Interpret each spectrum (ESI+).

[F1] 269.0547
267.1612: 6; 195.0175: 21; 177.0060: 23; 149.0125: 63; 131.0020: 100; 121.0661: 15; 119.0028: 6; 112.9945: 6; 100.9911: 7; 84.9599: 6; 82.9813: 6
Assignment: Likely metal adduct ion. (p = 0.70). tR 0.9 min.

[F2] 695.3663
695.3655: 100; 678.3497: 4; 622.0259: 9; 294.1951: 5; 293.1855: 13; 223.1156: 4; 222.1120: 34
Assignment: Likely formula C37H50N4O9 ([M+H]+, ion C37H51N4O9+). Class: Phenols. This scan alone may not settle the call. (p = 0.91). tR 3.8 min.
Peak assignments: 695.3655: C37H51N4O9+ (precursor) | 294.1951: C16H26N2O3+• | 293.1855: C16H25N2O3+ | 222.1120: C12H16NO3+
Candidates for C37H50N4O9 [M+H]+, with the chance of each: NCCCN(CCCCN(CCCNC(=O)CCc1ccc(O)c(O)c1)C(=O)CCc1ccc(O)c(O)c1)C(=O)CCc1ccc(O)c(O)c1 17% | O=C(CCc1ccc(O)c(O)c1)NCCCNCCCCN(CCCNC(=O)CCc1ccc(O)c(O)c1)C(=O)CCc1ccc(O)c(O)c1 (in silico) 17% | none of these 66%

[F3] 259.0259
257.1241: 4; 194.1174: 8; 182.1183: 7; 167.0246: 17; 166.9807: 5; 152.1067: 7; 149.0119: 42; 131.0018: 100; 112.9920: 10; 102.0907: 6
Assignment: Likely metal adduct ion. (p = 0.82). tR 3.8 min.

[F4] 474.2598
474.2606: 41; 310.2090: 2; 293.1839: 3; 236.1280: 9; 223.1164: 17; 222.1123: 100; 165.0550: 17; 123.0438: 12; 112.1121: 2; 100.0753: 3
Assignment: Likely Di-dihydrocaffeoyl spermidine, O=C(CCc1ccc(O)c(O)c1)NCCCCNCCCNC(=O)CCc1ccc(O)c(O)c1 (C25H35N3O6, [M+H]+). Class: Phenols. (p = 0.81). tR 3.3 min.
Peak assignments: 474.2606: C25H36N3O6+ (precursor) | 236.1280: C13H18NO3+ (*CCCCNC(=O)CCc1ccc(O)c(O)c1) | 222.1123: C12H16NO3+ (*CCCNC(=O)CCc1ccc(O)c(O)c1) | 165.0550: C9H9O3+ (*C(=O)CCc1ccc(O)c(O)c1) | 123.0438: C7H7O2+ (*Cc1ccc(O)c(O)c1)
Candidates for C25H35N3O6 [M+H]+, with the chance of each: Di-dihydrocaffeoyl spermidine, O=C(CCc1ccc(O)c(O)c1)NCCCCNCCCNC(=O)CCc1ccc(O)c(O)c1 81% | NCCCCN(CCCNC(=O)CCc1ccc(O)c(O)c1)C(=O)CCc1ccc(O)c(O)c1 6% | NCCCNCCCCN(C(=O)CCc1ccc(O)c(O)c1)C(=O)CCc1ccc(O)c(O)c1 3% | NCCCN(CCCCNC(=O)CCc1ccc(O)c(O)c1)C(=O)CCc1ccc(O)c(O)c1 3% | none of these 7%

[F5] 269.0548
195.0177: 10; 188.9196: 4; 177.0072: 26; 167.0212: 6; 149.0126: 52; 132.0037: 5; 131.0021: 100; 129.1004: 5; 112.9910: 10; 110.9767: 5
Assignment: Likely metal adduct ion. (p = 0.70). tR 3.2 min.

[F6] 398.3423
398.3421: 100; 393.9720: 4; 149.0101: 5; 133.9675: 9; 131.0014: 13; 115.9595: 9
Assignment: Tentative composition C27H44NO+. This scan alone may not settle the call. tR 5.4 min.

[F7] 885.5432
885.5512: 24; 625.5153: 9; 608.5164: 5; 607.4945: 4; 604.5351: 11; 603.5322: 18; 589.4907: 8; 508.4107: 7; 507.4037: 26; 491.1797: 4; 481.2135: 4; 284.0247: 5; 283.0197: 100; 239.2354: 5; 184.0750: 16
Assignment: Likely formula C45H83O13P ([M+Na]+, ion C45H83NaO13P+). Class: Glycerophospholipids. (p = 0.84). tR 7.9 min.
Peak assignments: 885.5512: C45H83NaO13P+ (precursor) | 607.4945: C37H67O6+ | 603.5322: C37H72NaO4+ | 283.0197: C6H13NaO9P+

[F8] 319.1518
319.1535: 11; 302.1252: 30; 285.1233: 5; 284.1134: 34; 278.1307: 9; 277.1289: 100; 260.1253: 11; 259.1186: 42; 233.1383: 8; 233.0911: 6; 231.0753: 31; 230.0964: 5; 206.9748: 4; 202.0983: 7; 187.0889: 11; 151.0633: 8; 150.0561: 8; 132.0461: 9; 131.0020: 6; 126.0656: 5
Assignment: Tentative composition C14H19N6O3+. (p = 0.77). tR 2.9 min.
Peak assignments: 319.1535: C14H19N6O3+ (precursor) | 302.1252: C14H16N5O3+ | 277.1289: C13H17N4O3+ | 259.1186: C13H15N4O2+ | 231.0753: C10H9N5O2+• | 202.0983: C11H12N3O+ | 150.0561: C8H8NO2+ | 126.0656: C5H8N3O+

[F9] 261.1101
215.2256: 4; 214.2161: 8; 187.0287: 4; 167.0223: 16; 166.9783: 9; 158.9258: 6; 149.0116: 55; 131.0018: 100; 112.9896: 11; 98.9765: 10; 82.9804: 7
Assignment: Likely calcium adduct ion: CaC7H22N2O4Na+. (p = 0.60). tR 5.2 min.

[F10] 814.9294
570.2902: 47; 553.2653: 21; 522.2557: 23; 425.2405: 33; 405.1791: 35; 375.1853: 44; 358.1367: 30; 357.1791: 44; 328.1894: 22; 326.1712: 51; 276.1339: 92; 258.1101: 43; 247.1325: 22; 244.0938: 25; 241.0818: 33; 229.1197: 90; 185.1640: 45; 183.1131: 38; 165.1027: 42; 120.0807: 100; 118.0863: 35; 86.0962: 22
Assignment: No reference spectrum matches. No confident formula. Fragments with one fitting formula: 165.1027 C9H13N2O+, 120.0807 C8H10N+, 118.0863 C5H12NO2+, 86.0962 C5H12N+. Possible markers: 120.0807 (phenylalanine immonium), 86.0962 (leucine or isoleucine immonium). tR 5.4 min.

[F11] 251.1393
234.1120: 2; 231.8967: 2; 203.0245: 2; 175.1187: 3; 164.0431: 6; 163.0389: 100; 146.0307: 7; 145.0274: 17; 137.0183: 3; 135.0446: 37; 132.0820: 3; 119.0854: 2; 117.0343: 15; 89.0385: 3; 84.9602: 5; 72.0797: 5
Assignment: Likely Caffeoyl putrescin, NCCCCNC(=O)C=Cc1ccc(O)c(O)c1 (C13H18N2O3, [M+H]+). Class: Cinnamic acids and derivatives. (p = 0.87). tR 1.1 min.
Peak assignments: 163.0389: C9H7O3+ caffeoyl acylium | 135.0446: C8H7O2+ (*C=Cc1ccc(O)c(O)c1) | 117.0343: C8H5O+
Candidates for C13H18N2O3 [M+H]+, with the chance of each: Caffeoyl putrescin, NCCCCNC(=O)C=Cc1ccc(O)c(O)c1 87% | none of these 13%

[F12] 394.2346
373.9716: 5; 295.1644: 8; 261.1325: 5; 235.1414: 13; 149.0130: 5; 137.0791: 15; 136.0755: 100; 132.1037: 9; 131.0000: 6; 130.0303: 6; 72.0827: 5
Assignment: Likely formula C20H31N3O5 ([M+H]+, ion C20H32N3O5+). (p = 0.93). tR 3.7 min.
Peak assignments: 136.0755: C8H10NO+
Candidates for C20H31N3O5 [M+H]+, with the chance of each: Tyr-Val-Ile, CCC(C)C(NC(=O)C(NC(=O)C(N)Cc1ccc(O)cc1)C(C)C)C(=O)O 8% | Tyr-Val-Leu, CC(C)CC(NC(=O)C(NC(=O)C(N)Cc1ccc(O)cc1)C(C)C)C(=O)O 7% | none of these 85%

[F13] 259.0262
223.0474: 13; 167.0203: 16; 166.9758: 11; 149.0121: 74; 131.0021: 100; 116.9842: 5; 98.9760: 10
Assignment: Likely metal adduct ion. (p = 0.82). tR 3.4 min.

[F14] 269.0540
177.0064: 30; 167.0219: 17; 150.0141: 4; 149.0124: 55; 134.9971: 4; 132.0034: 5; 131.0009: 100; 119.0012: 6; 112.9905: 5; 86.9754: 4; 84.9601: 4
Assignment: Likely metal adduct ion. (p = 0.70). tR 2.5 min.

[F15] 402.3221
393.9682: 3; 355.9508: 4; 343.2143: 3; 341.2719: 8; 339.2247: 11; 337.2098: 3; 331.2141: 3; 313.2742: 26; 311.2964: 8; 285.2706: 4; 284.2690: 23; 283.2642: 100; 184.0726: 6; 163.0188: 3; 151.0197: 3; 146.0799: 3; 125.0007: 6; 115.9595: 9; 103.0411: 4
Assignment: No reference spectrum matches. Formula candidates: C22H44NO5+ (score 0.17, explains 28%). tR 7.5 min.

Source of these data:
Source given for the study: food metagenome
MS platform: maXis
Preparation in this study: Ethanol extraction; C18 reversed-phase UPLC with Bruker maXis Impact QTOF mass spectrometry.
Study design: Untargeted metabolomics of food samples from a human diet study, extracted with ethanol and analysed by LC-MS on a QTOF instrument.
Method: C18 RP-UPLC, Bruker maXis Impact QTOF
Material: food
Extract: ethanol
Dataset: ONR - Human Diet - QTOF
